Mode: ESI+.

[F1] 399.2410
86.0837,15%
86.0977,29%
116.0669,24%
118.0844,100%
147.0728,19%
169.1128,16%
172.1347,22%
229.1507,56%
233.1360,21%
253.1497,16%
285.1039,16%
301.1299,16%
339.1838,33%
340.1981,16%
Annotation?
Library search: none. No confident formula. Fragments with one fitting formula: 172.1347 C9H18NO2+, 118.0844 C5H12NO2+, 86.0977 C5H12N+. Possible markers: 86.0977 (leucine or isoleucine immonium). Eluted at 195 s.

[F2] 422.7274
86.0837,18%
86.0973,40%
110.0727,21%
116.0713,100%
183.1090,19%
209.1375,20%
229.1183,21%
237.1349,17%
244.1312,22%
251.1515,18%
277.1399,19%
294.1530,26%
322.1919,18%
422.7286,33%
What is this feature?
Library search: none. No confident formula. Fragments with one fitting formula: 116.0713 C5H10NO2+, 86.0973 C5H12N+. Possible markers: 86.0973 (leucine or isoleucine immonium). Eluted at 196 s.

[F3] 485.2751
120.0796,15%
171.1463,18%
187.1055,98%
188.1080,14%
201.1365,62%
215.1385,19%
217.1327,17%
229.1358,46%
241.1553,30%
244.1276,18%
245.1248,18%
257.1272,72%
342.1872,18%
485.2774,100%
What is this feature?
Likely formula C26H36N4O5 ([M+H]+, ion C26H37N4O5+). Class: Carboxylic acids and derivatives. This scan alone may not settle the call. Estimated probability 0.83. Eluted at 200 s.
Assigned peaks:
- 485.2774 C26H37N4O5+ precursor
- 342.1872 C24H24NO+
- 257.1272 C15H17N2O2+
- 245.1248 C9H17N4O4+
- 244.1276 C10H18N3O4+
- 241.1553 C12H21N2O3+
- 229.1358 C14H17N2O+
- 217.1327 C13H17N2O+
- 215.1385 C10H19N2O3+
- 187.1055 C8H15N2O3+
- 120.0796 C8H10N+

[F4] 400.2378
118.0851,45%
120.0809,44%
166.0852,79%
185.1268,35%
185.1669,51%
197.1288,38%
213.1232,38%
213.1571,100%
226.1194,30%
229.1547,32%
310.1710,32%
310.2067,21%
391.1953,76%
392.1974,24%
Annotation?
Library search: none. No confident formula. Fragments with one fitting formula: 118.0851 C5H12NO2+. Eluted at 203 s.

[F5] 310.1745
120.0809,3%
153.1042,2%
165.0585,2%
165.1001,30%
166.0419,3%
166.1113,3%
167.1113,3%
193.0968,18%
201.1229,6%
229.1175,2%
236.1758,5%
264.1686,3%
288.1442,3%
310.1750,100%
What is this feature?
Likely formula C15H23N3O4 ([M+H]+, ion C15H24N3O4+). Class: Carboxylic acids and derivatives. This scan alone may not settle the call. Estimated probability 0.80. Eluted at 204 s.
Assigned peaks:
- 310.1750 C15H24N3O4+ precursor
- 264.1686 C14H22N3O2+
- 236.1758 C13H22N3O+
- 229.1175 C10H17N2O4+
- 201.1229 C9H17N2O3+
- 193.0968 C10H13N2O2+
- 120.0809 C8H10N+

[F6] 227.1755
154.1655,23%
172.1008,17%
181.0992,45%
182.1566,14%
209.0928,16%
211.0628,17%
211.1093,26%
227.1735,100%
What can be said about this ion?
Ion formula probably C12H23N2O2+. This scan alone may not settle the call. Much of the strong signal is not assigned to this ion. Eluted at 206 s.

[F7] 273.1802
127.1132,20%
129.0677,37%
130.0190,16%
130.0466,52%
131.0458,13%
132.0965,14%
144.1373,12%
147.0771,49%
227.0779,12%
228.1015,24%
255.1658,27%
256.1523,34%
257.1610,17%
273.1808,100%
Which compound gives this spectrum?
The ion is C13H25N2O4+. Eluted at 210 s.

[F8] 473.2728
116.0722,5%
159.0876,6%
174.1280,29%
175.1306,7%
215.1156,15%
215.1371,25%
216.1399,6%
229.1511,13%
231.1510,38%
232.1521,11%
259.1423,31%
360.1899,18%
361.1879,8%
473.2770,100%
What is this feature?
Ion formula probably C25H37N4O5+. This scan alone may not settle the call. Estimated probability 0.76. Eluted at 210 s.
Assigned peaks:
- 473.2770 C25H37N4O5+ precursor
- 360.1899 C19H26N3O4+
- 231.1510 C14H19N2O+
- 215.1371 C10H19N2O3+
- 174.1280 C12H16N+
- 159.0876 C5H11N4O2+
- 116.0722 C5H10NO2+

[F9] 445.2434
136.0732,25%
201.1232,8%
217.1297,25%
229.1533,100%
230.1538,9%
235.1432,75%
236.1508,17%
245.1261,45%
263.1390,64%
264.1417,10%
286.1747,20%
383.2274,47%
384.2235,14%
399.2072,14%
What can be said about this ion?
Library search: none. Formula candidates: C23H33N4O5+ (score 0.09, explains 100%). Eluted at 214 s.

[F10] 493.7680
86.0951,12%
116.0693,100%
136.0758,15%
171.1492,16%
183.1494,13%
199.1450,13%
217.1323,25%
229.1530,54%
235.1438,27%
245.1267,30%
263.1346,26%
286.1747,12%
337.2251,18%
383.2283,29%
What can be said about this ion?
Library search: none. No confident formula. Fragments with one fitting formula: 116.0693 C5H10NO2+, 86.0951 C5H12N+. Eluted at 215 s.

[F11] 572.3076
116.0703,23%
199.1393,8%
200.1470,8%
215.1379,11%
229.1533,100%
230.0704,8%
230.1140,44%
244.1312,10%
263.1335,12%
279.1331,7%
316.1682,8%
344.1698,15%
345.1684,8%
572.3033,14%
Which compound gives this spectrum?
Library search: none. No confident formula. Fragments with one fitting formula: 116.0703 C5H10NO2+. Eluted at 217 s.

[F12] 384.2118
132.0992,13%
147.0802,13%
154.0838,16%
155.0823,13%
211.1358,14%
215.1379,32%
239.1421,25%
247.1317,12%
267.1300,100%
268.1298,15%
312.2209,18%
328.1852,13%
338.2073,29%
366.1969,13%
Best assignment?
Likely formula C18H29N3O6 ([M+H]+, ion C18H30N3O6+). This scan alone may not settle the call. Estimated probability 0.89. Eluted at 219 s.
Assigned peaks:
- 338.2073 C17H28N3O4+
- 328.1852 C15H26N3O5+
- 247.1317 C15H19O3+
- 239.1421 C17H19O+
- 215.1379 C10H19N2O3+
- 155.0823 C7H11N2O2+
- 154.0838 C3H12N3O4+
- 147.0802 C10H11O+

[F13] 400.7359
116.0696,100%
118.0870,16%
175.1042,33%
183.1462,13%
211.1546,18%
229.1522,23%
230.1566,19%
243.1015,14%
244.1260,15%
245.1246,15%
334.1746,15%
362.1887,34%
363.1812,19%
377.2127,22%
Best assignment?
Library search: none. No confident formula. Fragments with one fitting formula: 118.0870 C5H12NO2+, 116.0696 C5H10NO2+. Eluted at 221 s.

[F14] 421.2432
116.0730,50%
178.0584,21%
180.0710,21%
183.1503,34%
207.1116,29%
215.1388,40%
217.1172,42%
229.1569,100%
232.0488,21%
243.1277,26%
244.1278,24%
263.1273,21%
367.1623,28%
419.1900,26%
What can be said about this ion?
Likely formula C21H32N4O5 ([M+H]+, ion C21H33N4O5+). Class: Carboxylic acids and derivatives. This scan alone may not settle the call. Estimated probability 0.77. Eluted at 221 s.
Assigned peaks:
- 263.1273 C15H19O4+
- 244.1278 C10H18N3O4+
- 217.1172 C9H17N2O4+
- 215.1388 C10H19N2O3+
- 207.1116 C11H15N2O2+
- 183.1503 C10H19N2O+

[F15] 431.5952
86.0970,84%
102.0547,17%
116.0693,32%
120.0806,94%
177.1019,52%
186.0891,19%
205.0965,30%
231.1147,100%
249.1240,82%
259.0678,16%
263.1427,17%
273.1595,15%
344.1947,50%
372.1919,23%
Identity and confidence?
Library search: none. No confident formula. Fragments with one fitting formula: 116.0693 C5H10NO2+, 102.0547 C4H8NO2+, 86.0970 C5H12N+. Possible markers: 86.0970 (leucine or isoleucine immonium). Eluted at 222 s.

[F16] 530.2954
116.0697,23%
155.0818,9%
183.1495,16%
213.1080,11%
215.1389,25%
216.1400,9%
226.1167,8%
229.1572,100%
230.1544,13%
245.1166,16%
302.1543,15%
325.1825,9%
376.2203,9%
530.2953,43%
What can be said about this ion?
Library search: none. No confident formula. Fragments with one fitting formula: 116.0697 C5H10NO2+. Eluted at 223 s.

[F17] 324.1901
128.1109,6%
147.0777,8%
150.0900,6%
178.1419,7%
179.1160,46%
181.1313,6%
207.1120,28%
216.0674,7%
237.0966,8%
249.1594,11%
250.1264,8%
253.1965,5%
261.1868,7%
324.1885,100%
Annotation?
Ion formula probably C16H26N3O4+. This scan alone may not settle the call. Estimated probability 0.71. Eluted at 225 s.
Assigned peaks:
- 324.1885 C16H26N3O4+ precursor
- 249.1594 C14H21N2O2+
- 207.1120 C11H15N2O2+
- 181.1313 C10H17N2O+
- 179.1160 C10H15N2O+
- 178.1419 C8H20NO3+
- 150.0900 C9H12NO+
- 147.0777 C5H11N2O3+

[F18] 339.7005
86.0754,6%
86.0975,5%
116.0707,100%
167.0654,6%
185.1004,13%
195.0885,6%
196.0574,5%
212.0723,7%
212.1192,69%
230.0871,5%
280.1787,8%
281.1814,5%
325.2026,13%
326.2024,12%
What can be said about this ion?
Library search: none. No confident formula. Fragments with one fitting formula: 116.0707 C5H10NO2+, 86.0975 C5H12N+. Eluted at 225 s.

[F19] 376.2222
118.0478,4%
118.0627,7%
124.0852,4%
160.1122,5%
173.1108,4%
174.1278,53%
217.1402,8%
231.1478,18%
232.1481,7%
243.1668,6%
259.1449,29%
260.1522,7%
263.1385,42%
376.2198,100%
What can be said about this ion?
Ion formula probably C20H30N3O4+. Class: Carboxylic acids and derivatives. This scan alone may not settle the call. Estimated probability 0.86. Eluted at 226 s.
Assigned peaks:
- 376.2198 C20H30N3O4+ precursor
- 263.1385 C14H19N2O3+
- 259.1449 C15H19N2O2+
- 231.1478 C14H19N2O+
- 174.1278 C12H16N+
- 160.1122 C11H14N+
- 124.0852 C6H10N3+

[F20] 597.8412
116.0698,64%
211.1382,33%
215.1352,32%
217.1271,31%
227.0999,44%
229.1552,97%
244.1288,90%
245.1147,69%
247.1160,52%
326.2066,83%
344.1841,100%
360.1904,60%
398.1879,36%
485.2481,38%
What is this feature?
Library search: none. No confident formula. Fragments with one fitting formula: 116.0698 C5H10NO2+. Eluted at 227 s.

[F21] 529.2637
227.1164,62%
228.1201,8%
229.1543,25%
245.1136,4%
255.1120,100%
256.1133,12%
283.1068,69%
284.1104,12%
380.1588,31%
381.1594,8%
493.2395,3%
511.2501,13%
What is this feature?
Ion formula probably C27H37N4O7+. Another ion of the same compound would help confirm this. Estimated probability 0.76. Eluted at 233 s.
Assigned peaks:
- 511.2501 C27H35N4O6+
- 380.1588 C21H22N3O4+
- 283.1068 C16H15N2O3+
- 255.1120 C15H15N2O2+
- 229.1543 C11H21N2O3+
- 227.1164 C14H15N2O+

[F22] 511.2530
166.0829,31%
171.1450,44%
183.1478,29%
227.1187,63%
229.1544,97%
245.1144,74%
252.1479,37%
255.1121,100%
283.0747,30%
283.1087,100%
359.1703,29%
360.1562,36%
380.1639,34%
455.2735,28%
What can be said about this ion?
Likely formula C27H34N4O6 ([M+H]+, ion C27H35N4O6+). This scan alone may not settle the call. Estimated probability 0.90. Eluted at 235 s.
Assigned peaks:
- 359.1703 C18H23N4O4+
- 283.1087 C16H15N2O3+
- 255.1121 C15H15N2O2+
- 252.1479 C16H18N3+
- 229.1544 C11H21N2O3+
- 227.1187 C14H15N2O+
- 183.1478 C10H19N2O+
- 166.0829 C4H12N3O4+

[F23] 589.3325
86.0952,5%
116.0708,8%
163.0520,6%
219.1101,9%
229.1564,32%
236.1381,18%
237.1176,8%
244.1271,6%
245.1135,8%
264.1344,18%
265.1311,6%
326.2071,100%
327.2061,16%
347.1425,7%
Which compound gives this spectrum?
Likely formula C29H44N6O7 ([M+H]+, ion C29H45N6O7+). Estimated probability 0.82. Eluted at 235 s.
Assigned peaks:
- 326.2071 C16H28N3O4+
- 264.1344 C13H18N3O3+
- 237.1176 C7H17N4O5+
- 236.1381 C12H18N3O2+
- 116.0708 C5H10NO2+
- 86.0952 C5H12N+

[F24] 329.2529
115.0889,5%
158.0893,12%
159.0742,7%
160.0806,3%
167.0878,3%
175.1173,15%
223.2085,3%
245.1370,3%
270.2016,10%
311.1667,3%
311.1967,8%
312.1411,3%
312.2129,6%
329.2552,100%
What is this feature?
Likely formula C16H32N4O3 ([M+H]+, ion C16H33N4O3+). Eluted at 236 s.

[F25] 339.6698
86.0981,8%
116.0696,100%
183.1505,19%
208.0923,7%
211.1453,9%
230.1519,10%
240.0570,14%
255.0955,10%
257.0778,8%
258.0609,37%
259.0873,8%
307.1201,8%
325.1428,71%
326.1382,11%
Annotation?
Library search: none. No confident formula. Fragments with one fitting formula: 116.0696 C5H10NO2+, 86.0981 C5H12N+. Eluted at 239 s.

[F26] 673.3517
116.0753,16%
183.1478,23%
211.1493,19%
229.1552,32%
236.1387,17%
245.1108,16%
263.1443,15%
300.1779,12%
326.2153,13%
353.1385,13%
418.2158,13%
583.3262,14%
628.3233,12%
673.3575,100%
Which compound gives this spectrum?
Ion formula probably C31H50N6NaO9+. Another ion of the same compound would help confirm this. Estimated probability 0.52. Eluted at 240 s.

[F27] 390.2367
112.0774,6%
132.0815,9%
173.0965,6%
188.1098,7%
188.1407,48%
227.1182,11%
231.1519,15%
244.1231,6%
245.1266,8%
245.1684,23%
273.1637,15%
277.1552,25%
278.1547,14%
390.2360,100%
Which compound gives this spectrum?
Ion formula probably C21H32N3O4+. This scan alone may not settle the call. Estimated probability 0.76. Eluted at 240 s.
Assigned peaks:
- 390.2360 C21H32N3O4+ precursor
- 278.1547 C19H20NO+
- 245.1266 C14H17N2O2+
- 227.1182 C14H15N2O+
- 173.0965 C12H13O+
- 132.0815 C9H10N+
- 112.0774 C6H10NO+

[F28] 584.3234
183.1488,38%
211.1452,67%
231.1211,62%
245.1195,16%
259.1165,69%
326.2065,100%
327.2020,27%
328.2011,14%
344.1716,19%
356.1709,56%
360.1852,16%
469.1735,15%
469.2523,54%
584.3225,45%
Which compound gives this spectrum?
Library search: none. No confident formula. Eluted at 241 s.

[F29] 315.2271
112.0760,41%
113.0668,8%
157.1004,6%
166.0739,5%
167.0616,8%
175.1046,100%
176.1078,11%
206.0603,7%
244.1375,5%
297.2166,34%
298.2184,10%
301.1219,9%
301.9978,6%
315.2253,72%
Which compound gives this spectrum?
The ion is C16H31N2O4+. This scan alone may not settle the call. Eluted at 246 s.

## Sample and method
Organism or sample type: Staphylococcus epidermidis
Acquired on: maXis
Medium: Tryptic Soy Broth
Material: bacterial culture supernatant extract
Setting: healthy human skin isolate
Extract: methanol
Title: Staphylococcus healthy skin isolates
MassIVE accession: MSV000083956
